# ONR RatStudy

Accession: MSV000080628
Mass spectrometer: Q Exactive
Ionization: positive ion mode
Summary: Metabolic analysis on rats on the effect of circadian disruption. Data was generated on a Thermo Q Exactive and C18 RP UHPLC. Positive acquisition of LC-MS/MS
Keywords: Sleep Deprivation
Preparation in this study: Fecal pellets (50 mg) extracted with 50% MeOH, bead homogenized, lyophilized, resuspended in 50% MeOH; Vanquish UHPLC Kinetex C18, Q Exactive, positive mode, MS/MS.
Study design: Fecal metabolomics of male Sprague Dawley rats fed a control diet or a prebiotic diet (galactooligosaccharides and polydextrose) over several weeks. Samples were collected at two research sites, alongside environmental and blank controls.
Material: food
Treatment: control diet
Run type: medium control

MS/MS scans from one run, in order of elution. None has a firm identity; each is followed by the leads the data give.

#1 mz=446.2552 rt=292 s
119.0856[1.000] (C9H11+)
135.0806[0.342] (C9H11O+)
91.0573[0.152]
149.0232[0.141] (C8H5O3+)
120.0890[0.063]
167.0552[0.062] (C5H11O6+)
359.0291[0.055]
90.9766[0.054]
415.2114[0.046] (C24H31O6+)
107.0853[0.040] (C8H11+)
136.0843[0.038]
85.0287[0.038]
73.0471[0.036]
69.0339[0.034]
Result: C25H36NO6+; most likely C25H32O6 as [M+NH4]+. No structure assigned. A better scan would help confirm this. Estimated probability 0.81.
Structure candidates for C25H32O6 [M+NH4]+, most likely first: Cc1ccc(C2OC(C(O)CO)C3OC(c4ccc(C)c(C)c4)OC(C)C3O2)cc1C, p=11% | Cc1ccc(C2OC3COC(c4ccc(C(C)C)cc4)OC3C(C(O)CO)O2)cc1C, p=7% | Cc1ccc(C2OCC3OC(c4ccc(C(C)C)cc4)OC(C(O)CO)C3O2)cc1C, p=4% | none of these, p=78%

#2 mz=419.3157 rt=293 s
71.0858[1.000] (C5H11+)
149.0234[0.998] (C8H5O3+)
85.1014[0.655] (C6H13+)
57.0704[0.582] (C4H9+)
90.9766[0.305]
193.1222[0.089] (C12H17O2+)
282.9047[0.058]
150.0277[0.053]
135.0801[0.051] (C9H11O+)
80.9481[0.050]
340.6789[0.049]
167.0347[0.049] (C8H7O4+)
339.2542[0.044] (C20H35O4+)
Result: C26H43O4+; most likely C26H42O4 as [M+H]+. No structure assigned. Likely class: Benzene and substituted derivatives. Estimated probability 0.97.
Structure candidates for C26H42O4 [M+H]+, most likely first: Diisononyl phthalate, CC(C)CCCCCCOC(=O)c1ccccc1C(=O)OCCCCCCC(C)C, p=30% | Bis(3,5,5-trimethylhexyl) phthalate, CC(CCOC(=O)c1ccccc1C(=O)OCCC(C)CC(C)(C)C)CC(C)(C)C, p=5% | bis(2,4-dimethylheptyl) benzene-1,2-dicarboxylate, CCCC(C)CC(C)COC(=O)c1ccccc1C(=O)OCC(C)CC(C)CCC, p=3% | none of these, p=62%

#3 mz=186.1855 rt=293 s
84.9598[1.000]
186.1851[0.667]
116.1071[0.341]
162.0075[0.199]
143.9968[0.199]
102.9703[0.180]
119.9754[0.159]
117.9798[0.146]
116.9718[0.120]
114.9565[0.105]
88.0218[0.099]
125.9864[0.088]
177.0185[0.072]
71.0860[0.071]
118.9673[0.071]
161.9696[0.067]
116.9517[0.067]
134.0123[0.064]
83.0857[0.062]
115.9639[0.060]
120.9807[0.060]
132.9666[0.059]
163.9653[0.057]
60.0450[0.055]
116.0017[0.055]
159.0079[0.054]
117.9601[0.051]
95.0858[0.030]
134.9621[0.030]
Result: C11H24NO+; most likely C11H23NO as [M+H]+. No structure assigned. Some main peaks are unassigned, so the spectrum may be mixed.

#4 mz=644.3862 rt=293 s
285.2419[1.000] (C17H33O3+)
303.2525[0.282] (C17H35O4+)
211.2053[0.255] (C14H27O+)
286.2463[0.179]
85.0285[0.169] (C4H5O2+)
95.0855[0.122] (C7H11+)
85.1014[0.121] (C6H13+)
71.0859[0.109] (C5H11+)
81.0701[0.051] (C6H9+)
145.0494[0.050] (C6H9O4+)
57.0704[0.050] (C4H9+)
127.0393[0.049] (C6H7O3+)
64.9777[0.040]
109.1017[0.035]
123.1164[0.035]
229.2160[0.034]
550.9803[0.030]
Result: Tentative composition C29H58NO14+.

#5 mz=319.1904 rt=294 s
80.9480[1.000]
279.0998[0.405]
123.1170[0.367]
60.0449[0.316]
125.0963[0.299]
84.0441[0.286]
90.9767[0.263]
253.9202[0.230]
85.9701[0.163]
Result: Low-mass fragments fit 125.0963 C8H13O+, 123.1170 C9H15+, 84.0441 C4H6NO+, 60.0449 C2H6NO+.

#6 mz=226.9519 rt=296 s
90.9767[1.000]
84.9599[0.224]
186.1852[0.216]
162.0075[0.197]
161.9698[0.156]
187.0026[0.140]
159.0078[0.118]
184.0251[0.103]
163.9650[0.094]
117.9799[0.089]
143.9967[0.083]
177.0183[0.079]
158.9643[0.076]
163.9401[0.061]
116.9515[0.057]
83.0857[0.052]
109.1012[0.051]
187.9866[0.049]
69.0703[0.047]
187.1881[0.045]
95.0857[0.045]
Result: Likely salt cluster ion: C3HO4F3Na3+. A better scan would help confirm this. Estimated probability 0.92.

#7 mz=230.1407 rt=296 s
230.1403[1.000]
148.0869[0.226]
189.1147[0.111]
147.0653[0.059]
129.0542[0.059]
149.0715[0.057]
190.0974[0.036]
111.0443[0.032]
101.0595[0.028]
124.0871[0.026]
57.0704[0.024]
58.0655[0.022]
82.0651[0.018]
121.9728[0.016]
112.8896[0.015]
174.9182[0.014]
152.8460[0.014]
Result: Tentative composition C12H16N5+.

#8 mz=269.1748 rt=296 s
57.0704[1.000] (C4H9+)
71.0859[0.752] (C5H11+)
80.9478[0.430]
195.1381[0.321] (C12H19O2+)
187.0030[0.292]
109.1014[0.285] (C8H13+)
85.1013[0.269] (C6H13+)
107.0854[0.240] (C8H11+)
140.1266[0.194]
132.9870[0.189]
133.1009[0.179] (C10H13+)
104.8801[0.170]
Result: Tentative composition C15H25O4+. A better scan would help confirm this. Estimated probability 0.89.

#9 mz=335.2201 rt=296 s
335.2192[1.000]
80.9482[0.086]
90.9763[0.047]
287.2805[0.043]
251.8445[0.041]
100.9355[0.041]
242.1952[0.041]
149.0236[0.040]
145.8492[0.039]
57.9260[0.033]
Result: Tentative composition C18H32NaO4+. This ion alone may not settle the call.

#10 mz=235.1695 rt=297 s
235.1691[1.000] (C15H23O2+ (precursor))
179.1069[0.237] (C11H15O2+)
57.0703[0.227] (C4H9+)
170.9578[0.104]
217.1075[0.102]
89.0599[0.044]
195.1012[0.037]
167.0701[0.035]
211.9404[0.030]
126.1599[0.027]
173.0807[0.026]
142.1474[0.026]
217.1964[0.026]
124.0863[0.025]
154.0288[0.024]
204.1647[0.022]
53.9403[0.022]
62.9987[0.018]
Result: Likely 3,5-Ditert-butyl-4-hydroxybenzaldehyde, CC(C)(C)c1cc(C=O)cc(C(C)(C)C)c1O (C15H22O2, [M+H]+). Estimated probability 0.74.
Structure candidates for C15H22O2 [M+H]+, most likely first: 3,5-Ditert-butyl-4-hydroxybenzaldehyde, CC(C)(C)c1cc(C=O)cc(C(C)(C)C)c1O, p=74% | 3,5-Di-tert-butylsalicylaldehyde, CC(C)(C)c1cc(C=O)c(O)c(C(C)(C)C)c1, p=10% | none of these, p=16%

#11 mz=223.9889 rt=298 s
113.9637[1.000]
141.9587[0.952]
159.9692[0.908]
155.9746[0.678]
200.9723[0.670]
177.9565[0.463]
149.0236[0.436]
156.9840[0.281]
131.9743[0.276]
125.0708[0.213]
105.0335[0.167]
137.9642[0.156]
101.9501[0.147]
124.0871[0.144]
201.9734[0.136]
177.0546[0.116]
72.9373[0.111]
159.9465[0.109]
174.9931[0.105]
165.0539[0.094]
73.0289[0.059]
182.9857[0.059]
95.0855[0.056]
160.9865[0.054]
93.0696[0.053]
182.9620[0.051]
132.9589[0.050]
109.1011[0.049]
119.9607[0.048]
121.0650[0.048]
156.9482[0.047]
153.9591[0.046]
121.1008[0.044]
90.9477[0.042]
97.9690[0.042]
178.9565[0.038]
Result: Likely inorganic or metal-containing ion. Estimated probability 0.80.

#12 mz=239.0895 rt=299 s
239.0894[1.000] (C10H16NaO5+ (precursor))
105.0336[0.295] (C7H5O+)
163.0759[0.265] (C10H11O2+)
89.0598[0.254] (C4H9O2+)
196.1221[0.222]
59.0497[0.207] (C3H7O+)
95.0856[0.074] (C7H11+)
187.1189[0.073]
109.1015[0.067] (C8H13+)
133.0864[0.065] (C6H13O3+)
57.0705[0.056] (C4H9+)
197.0122[0.054]
97.1011[0.053] (C7H13+)
155.1707[0.050]
83.0857[0.050] (C6H11+)
137.1201[0.049]
81.0698[0.049] (C6H9+)
69.0704[0.048] (C5H9+)
199.1239[0.048]
90.9771[0.048]
121.1014[0.047] (C9H13+)
91.0543[0.046] (C7H7+)
115.0198[0.043]
Result: C10H16NaO5+; most likely C10H16O5 as [M+Na]+. No structure assigned. This ion alone may not settle the call. Estimated probability 0.71.

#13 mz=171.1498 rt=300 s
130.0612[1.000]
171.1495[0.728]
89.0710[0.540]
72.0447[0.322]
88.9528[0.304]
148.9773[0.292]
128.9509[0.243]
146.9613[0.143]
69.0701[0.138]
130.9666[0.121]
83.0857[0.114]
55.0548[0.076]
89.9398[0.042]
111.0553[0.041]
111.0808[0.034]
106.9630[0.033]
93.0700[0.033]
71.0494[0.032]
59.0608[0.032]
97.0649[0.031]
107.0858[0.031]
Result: C9H19N2O+; most likely C9H18N2O as [M+H]+. No structure assigned. Some main peaks are unassigned, so the spectrum may be mixed.

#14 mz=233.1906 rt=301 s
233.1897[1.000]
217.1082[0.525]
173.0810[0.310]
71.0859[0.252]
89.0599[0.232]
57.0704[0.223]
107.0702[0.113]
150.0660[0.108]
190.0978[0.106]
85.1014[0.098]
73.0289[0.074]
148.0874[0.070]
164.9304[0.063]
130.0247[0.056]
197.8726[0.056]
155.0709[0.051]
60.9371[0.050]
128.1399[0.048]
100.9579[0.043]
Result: Tentative composition C16H25O+. The call may need more than this one scan.

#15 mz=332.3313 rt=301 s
332.3315[1.000] (C23H42N+ (precursor))
149.0598[0.817]
91.0543[0.438] (C7H7+)
240.2681[0.340] (C16H34N+)
58.0657[0.171] (C3H8N+)
150.0632[0.127]
98.9842[0.051]
128.9535[0.045]
223.0641[0.037]
227.7710[0.030]
150.0213[0.029]
57.0705[0.028]
243.0226[0.027]
140.9683[0.025]
Result: Composition C23H42N+; not identified further. Estimated probability 0.91.

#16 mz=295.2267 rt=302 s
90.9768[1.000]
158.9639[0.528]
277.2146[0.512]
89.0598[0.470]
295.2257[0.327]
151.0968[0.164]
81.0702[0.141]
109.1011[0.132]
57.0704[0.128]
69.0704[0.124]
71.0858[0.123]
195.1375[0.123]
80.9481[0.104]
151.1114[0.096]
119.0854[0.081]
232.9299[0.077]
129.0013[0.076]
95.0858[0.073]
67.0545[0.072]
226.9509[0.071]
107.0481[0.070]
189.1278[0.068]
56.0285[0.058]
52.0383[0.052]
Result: C18H31O3+; most likely C18H30O3 as [M+H]+. No structure assigned.
